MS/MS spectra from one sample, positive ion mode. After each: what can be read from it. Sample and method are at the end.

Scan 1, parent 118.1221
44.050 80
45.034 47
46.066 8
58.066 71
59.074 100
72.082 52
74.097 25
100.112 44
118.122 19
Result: Likely N,N-Diethylethanolamine, CCN(CC)CCO (C6H15NO, [M+H]+). Class: Organonitrogen compounds. Estimated probability 0.80.
Peaks: 44.050 C2H6N+ (C4H10O lost) | 45.034 C2H5O+ (C4H11N lost) | 46.066 C2H8N+ (C4H8O lost) | 58.066 C3H8N+ (C3H8O lost) | 72.082 C4H10N+ (C2H6O lost) | 74.097 C4H12N+ (C2H4O lost) | 100.112 C6H14N+ (H2O lost) | 118.122 precursor
Candidates for C6H15NO [M+H]+, with the chance of each: N,N-Diethylethanolamine, CCN(CC)CCO 0.80 | other 0.20

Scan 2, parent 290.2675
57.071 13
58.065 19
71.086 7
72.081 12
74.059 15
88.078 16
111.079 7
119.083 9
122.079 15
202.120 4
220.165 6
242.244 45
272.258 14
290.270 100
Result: Ion C16H36NO3+, likely [M+H]+ of C16H35NO3; structure open.

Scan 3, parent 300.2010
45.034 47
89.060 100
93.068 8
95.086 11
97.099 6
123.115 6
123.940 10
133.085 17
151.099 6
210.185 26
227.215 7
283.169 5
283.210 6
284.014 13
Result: Likely Hexaethylene glycol, OCCOCCOCCOCCOCCOCCO (C12H26O7, [M+NH4]+). Estimated probability 0.86.
Peaks: 45.034 C2H5O+ | 89.060 C4H9O2+ from *CCOCCO | 95.086 C7H11+ | 97.099 C7H13+ | 133.085 C6H13O3+ from *CCOCCOCCO
Candidates for C12H26O7 [M+NH4]+, with the chance of each: Hexaethylene glycol, OCCOCCOCCOCCOCCOCCO 0.86 | other 0.14

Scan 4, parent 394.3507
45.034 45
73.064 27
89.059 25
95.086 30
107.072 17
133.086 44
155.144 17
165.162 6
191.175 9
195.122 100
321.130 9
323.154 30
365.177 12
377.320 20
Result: Tentative composition C21H48NO5+. Estimated probability 0.51.
Peaks: 45.034 C2H5O+ | 73.064 C4H9O+ | 95.086 C7H11+ | 107.072 C4H11O3+ | 155.144 C10H19O+ | 165.162 C12H21+ | 195.122 C8H19O5+
Candidates for C21H44O5 [M+NH4]+, with the chance of each: 2-[2-[2-(2-tridecoxyethoxy)ethoxy]ethoxy]ethanol, CCCCCCCCCCCCCOCCOCCOCCOCCO 0.34 | other 0.66

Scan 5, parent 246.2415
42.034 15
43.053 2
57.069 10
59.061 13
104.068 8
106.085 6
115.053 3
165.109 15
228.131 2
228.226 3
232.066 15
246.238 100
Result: Small ions: 106.085 C4H12NO2+, 57.069 C4H9+, 43.053 C3H7+, 42.034 C2H4N+. Formula: undetermined. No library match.

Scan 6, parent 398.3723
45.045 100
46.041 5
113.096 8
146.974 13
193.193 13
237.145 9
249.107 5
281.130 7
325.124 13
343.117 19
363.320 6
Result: Formula candidates: C23H48N3O2+, score 0.13. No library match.

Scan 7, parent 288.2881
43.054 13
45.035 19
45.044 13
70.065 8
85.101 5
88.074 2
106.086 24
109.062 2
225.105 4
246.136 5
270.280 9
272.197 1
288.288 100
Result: Tentative composition C17H38NO2+. Estimated probability 0.79.
Peaks: 43.054 C3H7+ | 45.035 C2H5O+ | 70.065 C4H8N+ | 85.101 C6H13+ | 88.074 C4H10NO+ | 106.086 C4H12NO2+ | 270.280 C17H36NO+ (H2O lost) | 288.288 precursor

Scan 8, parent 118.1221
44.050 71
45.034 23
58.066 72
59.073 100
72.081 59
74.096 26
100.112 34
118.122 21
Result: Likely N,N-Diethylethanolamine, CCN(CC)CCO (C6H15NO, [M+H]+). Class: Organonitrogen compounds. Estimated probability 0.80.
Peaks: 44.050 C2H6N+ (C4H10O lost) | 45.034 C2H5O+ (C4H11N lost) | 58.066 C3H8N+ (C3H8O lost) | 72.081 C4H10N+ (C2H6O lost) | 74.096 C4H12N+ (C2H4O lost) | 100.112 C6H14N+ (H2O lost) | 118.122 precursor
Candidates for C6H15NO [M+H]+, with the chance of each: N,N-Diethylethanolamine, CCN(CC)CCO 0.80 | other 0.20

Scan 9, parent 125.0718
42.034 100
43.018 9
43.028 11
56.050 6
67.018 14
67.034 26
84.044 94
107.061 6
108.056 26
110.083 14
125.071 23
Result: Tentative composition C6H9N2O+. A better scan would help confirm this. Estimated probability 0.89.
Peaks: 42.034 C2H4N+ (C4H5NO lost) | 43.018 C2H3O+ (C4H6N2 lost) | 56.050 C3H6N+ (C3H3NO lost) | 67.018 C4H3O+ (C2H6N2 lost) | 84.044 C4H6NO+ (C2H3N lost) | 107.061 C6H7N2+ (H2O lost) | 125.071 precursor

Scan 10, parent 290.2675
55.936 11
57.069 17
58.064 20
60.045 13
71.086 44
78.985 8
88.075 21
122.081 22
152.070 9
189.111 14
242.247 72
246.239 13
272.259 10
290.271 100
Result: [M+H]+ of C16H35NO3; a weak lead is N,N-bis(2-hydroxyethyl)dodecan-1-amine oxide, CCCCCCCCCCCC[N+]([O-])(CCO)CCO or something close to it. Class: Organonitrogen compounds. Estimated probability 0.60.
Peaks: 57.069 C4H9+ | 58.064 C3H8N+ | 60.045 C2H6NO+ | 71.086 C5H11+ | 88.075 C4H10NO+ | 122.081 C4H12NO3+ | 242.247 C15H32NO+ (CH4O2 lost) | 272.259 C16H34NO2+ (H2O lost) | 290.271 precursor
Candidates for C16H35NO3 [M+H]+, with the chance of each: N,N-bis(2-hydroxyethyl)dodecan-1-amine oxide, CCCCCCCCCCCC[N+]([O-])(CCO)CCO 0.60 | other 0.40

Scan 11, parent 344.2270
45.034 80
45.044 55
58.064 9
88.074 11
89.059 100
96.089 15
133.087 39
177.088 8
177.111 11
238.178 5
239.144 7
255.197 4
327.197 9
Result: Small ions: 89.059 C4H9O2+, 58.064 C3H8N+, 45.034 C2H5O+. Formula: undetermined. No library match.

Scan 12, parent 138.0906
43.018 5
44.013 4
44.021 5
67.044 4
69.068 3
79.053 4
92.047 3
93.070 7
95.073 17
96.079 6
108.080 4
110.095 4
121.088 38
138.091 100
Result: Ion C8H12NO+, likely [M+H]+ of C8H11NO; structure open. Estimated probability 0.71.
Peaks: 43.018 C2H3O+ (C6H9N lost) | 44.013 CH2NO+ (C7H10 lost) | 79.053 C6H7+ (C2H5NO lost) | 93.070 C7H9+ (CH3NO lost) | 96.079 C6H10N+ (C2H2O lost) | 108.080 C7H10N+ (CH2O lost) | 110.095 C7H12N+ (CO lost) | 138.091 precursor
Candidates, with the chance of each: 2,4,6-Trimethylpyridine 1-oxide, Cc1cc(C)[n+]([O-])c(C)c1 as [M+H]+ 0.25 | 1-hydroxy-2,4,5-trimethylpyridin-1-ium, Cc1cc(C)[n+](O)cc1C as [M]+ 0.13 | 1-hydroxy-2,3,6-trimethylpyridin-1-ium, Cc1ccc(C)[n+](O)c1C as [M]+ 0.09 | 1-hydroxy-2,3,4-trimethylpyridin-1-ium, Cc1cc[n+](O)c(C)c1C as [M]+ 0.07 | 2,3,5-trimethyl-1-oxidopyridin-1-ium, Cc1cc(C)c(C)[n+]([O-])c1 as [M+H]+ 0.04 | other 0.42

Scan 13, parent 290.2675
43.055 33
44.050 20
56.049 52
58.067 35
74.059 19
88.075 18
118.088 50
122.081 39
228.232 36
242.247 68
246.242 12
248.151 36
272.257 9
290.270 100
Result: Tentative composition C16H36NO3+. Estimated probability 0.77.
Peaks: 43.055 C3H7+ | 44.050 C2H6N+ | 56.049 C3H6N+ | 58.067 C3H8N+ | 74.059 C3H8NO+ | 88.075 C4H10NO+ | 122.081 C4H12NO3+ | 228.232 C14H30NO+ (C2H6O2 lost) | 242.247 C15H32NO+ (CH4O2 lost) | 246.242 C14H32NO2+ (C2H4O lost) | 272.257 C16H34NO2+ (H2O lost) | 290.270 precursor

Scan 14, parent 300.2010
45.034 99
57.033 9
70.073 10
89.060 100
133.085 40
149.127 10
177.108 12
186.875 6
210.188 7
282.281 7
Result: Likely Hexaethylene glycol, OCCOCCOCCOCCOCCOCCO (C12H26O7, [M+NH4]+). Estimated probability 0.90.
Peaks: 45.034 C2H5O+ | 57.033 C3H5O+ | 89.060 C4H9O2+ from *CCOCCO | 133.085 C6H13O3+ from *CCOCCOCCO
Candidates for C12H26O7 [M+NH4]+, with the chance of each: Hexaethylene glycol, OCCOCCOCCOCCOCCOCCO 0.90 | other 0.10

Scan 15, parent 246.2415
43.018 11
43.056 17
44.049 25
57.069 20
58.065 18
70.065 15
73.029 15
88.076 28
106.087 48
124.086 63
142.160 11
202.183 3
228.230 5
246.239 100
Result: Small ions: 142.160 C9H20N+, 106.087 C4H12NO2+, 88.076 C4H10NO+, 58.065 C3H8N+, 57.069 C4H9+, 44.049 C2H6N+, 43.018 C2H3O+. Formula: undetermined. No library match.

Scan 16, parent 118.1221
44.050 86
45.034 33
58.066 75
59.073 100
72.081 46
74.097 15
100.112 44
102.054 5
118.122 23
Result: Likely N,N-Diethylethanolamine, CCN(CC)CCO (C6H15NO, [M+H]+). Class: Organonitrogen compounds. Estimated probability 0.80.
Peaks: 44.050 C2H6N+ (C4H10O lost) | 45.034 C2H5O+ (C4H11N lost) | 58.066 C3H8N+ (C3H8O lost) | 72.081 C4H10N+ (C2H6O lost) | 74.097 C4H12N+ (C2H4O lost) | 100.112 C6H14N+ (H2O lost) | 118.122 precursor
Candidates for C6H15NO [M+H]+, with the chance of each: N,N-Diethylethanolamine, CCN(CC)CCO 0.80 | other 0.20

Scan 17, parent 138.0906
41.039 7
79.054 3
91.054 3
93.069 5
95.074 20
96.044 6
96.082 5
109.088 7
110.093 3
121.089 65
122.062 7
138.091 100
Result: Ion C8H12NO+, likely [M+H]+ of C8H11NO; structure open. Estimated probability 0.72.
Peaks: 41.039 C3H5+ (C5H7NO lost) | 79.054 C6H7+ (C2H5NO lost) | 91.054 C7H7+ (CH5NO lost) | 93.069 C7H9+ (CH3NO lost) | 96.044 C5H6NO+ (C3H6 lost) | 138.091 precursor
Candidates, with the chance of each: 2,4,6-Trimethylpyridine 1-oxide, Cc1cc(C)[n+]([O-])c(C)c1 as [M+H]+ 0.25 | 1-hydroxy-2,4,5-trimethylpyridin-1-ium, Cc1cc(C)[n+](O)cc1C as [M]+ 0.13 | 1-hydroxy-2,3,6-trimethylpyridin-1-ium, Cc1ccc(C)[n+](O)c1C as [M]+ 0.09 | 1-hydroxy-2,3,4-trimethylpyridin-1-ium, Cc1cc[n+](O)c(C)c1C as [M]+ 0.07 | 2,3,5-trimethyl-1-oxidopyridin-1-ium, Cc1cc(C)c(C)[n+]([O-])c1 as [M+H]+ 0.04 | other 0.42

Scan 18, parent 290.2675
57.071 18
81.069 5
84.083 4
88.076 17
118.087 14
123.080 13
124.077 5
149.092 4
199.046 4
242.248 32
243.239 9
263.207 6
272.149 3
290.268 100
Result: Ion C16H36NO3+, likely [M+H]+ of C16H35NO3; structure open. Estimated probability 0.74.
Peaks: 57.071 C4H9+ | 81.069 C6H9+ | 88.076 C4H10NO+ | 118.087 C5H12NO2+ | 123.080 C8H11O+ | 242.248 C15H32NO+ (CH4O2 lost) | 290.268 precursor

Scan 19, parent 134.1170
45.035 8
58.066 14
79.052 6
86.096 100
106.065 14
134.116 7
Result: Ion C6H16NO2+, likely [M+H]+ of C6H15NO2; structure open. Estimated probability 0.88.
Peaks: 58.066 C3H8N+ (C3H8O2 lost) | 86.096 C5H12N+ (CH4O2 lost) | 134.116 precursor

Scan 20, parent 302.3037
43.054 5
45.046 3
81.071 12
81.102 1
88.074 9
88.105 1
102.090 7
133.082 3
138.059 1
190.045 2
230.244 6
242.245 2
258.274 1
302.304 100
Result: Tentative composition C18H40NO2+.

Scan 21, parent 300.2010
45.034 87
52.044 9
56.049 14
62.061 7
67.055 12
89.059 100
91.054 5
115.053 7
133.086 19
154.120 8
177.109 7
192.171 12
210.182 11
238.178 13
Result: Likely Hexaethylene glycol, OCCOCCOCCOCCOCCOCCO (C12H26O7, [M+NH4]+). Estimated probability 0.87.
Peaks: 45.034 C2H5O+ | 67.055 C5H7+ | 89.059 C4H9O2+ from *CCOCCO | 91.054 C7H7+ | 115.053 C9H7+ | 133.086 C6H13O3+ from *CCOCCOCCO
Candidates for C12H26O7 [M+NH4]+, with the chance of each: Hexaethylene glycol, OCCOCCOCCOCCOCCOCCO 0.87 | other 0.13

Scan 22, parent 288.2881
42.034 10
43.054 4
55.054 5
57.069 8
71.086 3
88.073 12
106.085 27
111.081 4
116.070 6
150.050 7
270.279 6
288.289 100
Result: Tentative composition C17H38NO2+. Estimated probability 0.80.
Peaks: 43.054 C3H7+ | 55.054 C4H7+ | 57.069 C4H9+ | 71.086 C5H11+ | 111.081 C7H11O+ | 270.279 C17H36NO+ (H2O lost) | 288.289 precursor

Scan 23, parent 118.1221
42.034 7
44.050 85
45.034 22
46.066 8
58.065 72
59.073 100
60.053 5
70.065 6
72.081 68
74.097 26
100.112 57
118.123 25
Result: Likely N,N-Diethylethanolamine, CCN(CC)CCO (C6H15NO, [M+H]+). Class: Organonitrogen compounds. Estimated probability 0.80.
Peaks: 42.034 C2H4N+ (C4H12O lost) | 44.050 C2H6N+ (C4H10O lost) | 45.034 C2H5O+ (C4H11N lost) | 46.066 C2H8N+ (C4H8O lost) | 58.065 C3H8N+ (C3H8O lost) | 70.065 C4H8N+ (C2H8O lost) | 72.081 C4H10N+ (C2H6O lost) | 74.097 C4H12N+ (C2H4O lost) | 100.112 C6H14N+ (H2O lost) | 118.123 precursor
Candidates for C6H15NO [M+H]+, with the chance of each: N,N-Diethylethanolamine, CCN(CC)CCO 0.80 | other 0.20

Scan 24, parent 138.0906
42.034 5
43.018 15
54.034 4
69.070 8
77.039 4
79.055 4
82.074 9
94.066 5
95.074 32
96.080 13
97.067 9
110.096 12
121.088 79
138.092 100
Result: Ion C8H12NO+, likely [M+H]+ of C8H11NO; structure open. Estimated probability 0.72.
Peaks: 42.034 C2H4N+ (C6H8O lost) | 43.018 C2H3O+ (C6H9N lost) | 54.034 C3H4N+ (C5H8O lost) | 69.070 C5H9+ (C3H3NO lost) | 77.039 C6H5+ (C2H7NO lost) | 79.055 C6H7+ (C2H5NO lost) | 94.066 C6H8N+ (C2H4O lost) | 110.096 C7H12N+ (CO lost) | 138.092 precursor
Candidates, with the chance of each: 2,4,6-Trimethylpyridine 1-oxide, Cc1cc(C)[n+]([O-])c(C)c1 as [M+H]+ 0.25 | 1-hydroxy-2,4,5-trimethylpyridin-1-ium, Cc1cc(C)[n+](O)cc1C as [M]+ 0.13 | 1-hydroxy-2,3,6-trimethylpyridin-1-ium, Cc1ccc(C)[n+](O)c1C as [M]+ 0.09 | 1-hydroxy-2,3,4-trimethylpyridin-1-ium, Cc1cc[n+](O)c(C)c1C as [M]+ 0.07 | 2,3,5-trimethyl-1-oxidopyridin-1-ium, Cc1cc(C)c(C)[n+]([O-])c1 as [M+H]+ 0.04 | other 0.42

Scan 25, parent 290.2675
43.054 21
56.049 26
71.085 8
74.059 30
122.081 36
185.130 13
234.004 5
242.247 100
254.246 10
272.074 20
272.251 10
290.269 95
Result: [M+H]+ of C16H35NO3; a weak lead is N,N-bis(2-hydroxyethyl)dodecan-1-amine oxide, CCCCCCCCCCCC[N+]([O-])(CCO)CCO or something close to it. Class: Organonitrogen compounds. Estimated probability 0.66.
Peaks: 43.054 C3H7+ | 56.049 C3H6N+ | 71.085 C5H11+ | 74.059 C3H8NO+ | 122.081 C4H12NO3+ | 242.247 C15H32NO+ (CH4O2 lost) | 254.246 C16H32NO+ (2 H2O lost) | 290.269 precursor
Candidates for C16H35NO3 [M+H]+, with the chance of each: N,N-bis(2-hydroxyethyl)dodecan-1-amine oxide, CCCCCCCCCCCC[N+]([O-])(CCO)CCO 0.66 | other 0.34

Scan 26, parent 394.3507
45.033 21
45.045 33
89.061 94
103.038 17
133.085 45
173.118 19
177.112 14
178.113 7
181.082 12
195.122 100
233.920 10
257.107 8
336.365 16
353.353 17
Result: Small ions: 103.038 C4H7O3+, 89.061 C4H9O2+, 45.033 C2H5O+. Formula: undetermined. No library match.

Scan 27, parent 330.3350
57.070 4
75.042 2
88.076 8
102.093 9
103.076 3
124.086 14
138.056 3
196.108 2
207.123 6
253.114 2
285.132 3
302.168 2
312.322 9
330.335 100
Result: Small ions: 88.076 C4H10NO+, 57.070 C4H9+. Formula: undetermined. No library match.

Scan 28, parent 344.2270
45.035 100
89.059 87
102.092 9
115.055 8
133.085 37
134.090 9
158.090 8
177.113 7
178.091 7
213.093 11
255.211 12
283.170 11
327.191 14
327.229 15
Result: Likely heptaethylene glycol, OCCOCCOCCOCCOCCOCCOCCO (C14H30O8, [M+NH4]+). Class: Organooxygen compounds. Estimated probability 0.86.
Peaks: 45.035 C2H5O+ | 89.059 C4H9O2+ from *CCOCCO | 115.055 C9H7+ | 133.085 C6H13O3+ from *CCOCCOCCO | 177.113 C8H17O4+ from *CCOCCOCCOCCO
Candidates for C14H30O8 [M+NH4]+, with the chance of each: heptaethylene glycol, OCCOCCOCCOCCOCCOCCOCCO 0.86 | other 0.14

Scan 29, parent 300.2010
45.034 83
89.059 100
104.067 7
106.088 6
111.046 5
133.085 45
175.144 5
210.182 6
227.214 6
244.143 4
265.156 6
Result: Likely Hexaethylene glycol, OCCOCCOCCOCCOCCOCCO (C12H26O7, [M+NH4]+). Estimated probability 0.90.
Peaks: 45.034 C2H5O+ | 89.059 C4H9O2+ from *CCOCCO | 133.085 C6H13O3+ from *CCOCCOCCO
Candidates for C12H26O7 [M+NH4]+, with the chance of each: Hexaethylene glycol, OCCOCCOCCOCCOCCOCCO 0.90 | other 0.10

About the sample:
Source: Homo sapiens
MS platform: 6545 Q-TOF LC/MS
Study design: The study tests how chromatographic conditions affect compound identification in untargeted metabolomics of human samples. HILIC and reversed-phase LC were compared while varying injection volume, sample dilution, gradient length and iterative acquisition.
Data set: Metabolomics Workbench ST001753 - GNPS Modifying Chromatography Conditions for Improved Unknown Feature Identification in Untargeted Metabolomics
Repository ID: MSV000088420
